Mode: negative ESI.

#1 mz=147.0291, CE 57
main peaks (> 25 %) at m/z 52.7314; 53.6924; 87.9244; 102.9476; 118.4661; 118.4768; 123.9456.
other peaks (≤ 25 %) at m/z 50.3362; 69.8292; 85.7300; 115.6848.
Ion formula C5H7O5-; adduct and structure open. A better scan would help confirm this. Much of the strong signal is not assigned to this ion. The spectrum may be mixed. Retention time: 3.2 min.

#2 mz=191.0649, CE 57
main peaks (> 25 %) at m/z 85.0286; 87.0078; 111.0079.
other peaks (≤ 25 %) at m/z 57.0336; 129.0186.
Peaks explained: 111.0079 C5H3O3-, 87.0078 C3H3O3-, 85.0286 C4H5O2-. Tentative composition C6H11N2O5-. The spectrum may be mixed. Retention time: 3.2 min.

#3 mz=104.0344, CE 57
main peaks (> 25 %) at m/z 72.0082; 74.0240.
Losses from the precursor: CH2O to 74.0240, CH4O to 72.0082. Likely SERINE, NC(CO)C(=O)O (C3H7NO3, [M-H]-). Likely class: Carboxylic acids and derivatives. A better scan would help confirm this. Retention time: 3.2 min.
Structure candidates for C3H7NO3 [M-H]-, most likely first: SERINE, NC(CO)C(=O)O, p=86% | none of these, p=14%

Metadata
Acquired on: Thermo Q Exactive HF hybrid Orbitrap
Run type: medium control
Medium: Brain Heart Infusion
Treatment: Scopolaminehydrobromide
Dose: 20 µM
Material: bacterial growth medium
Title: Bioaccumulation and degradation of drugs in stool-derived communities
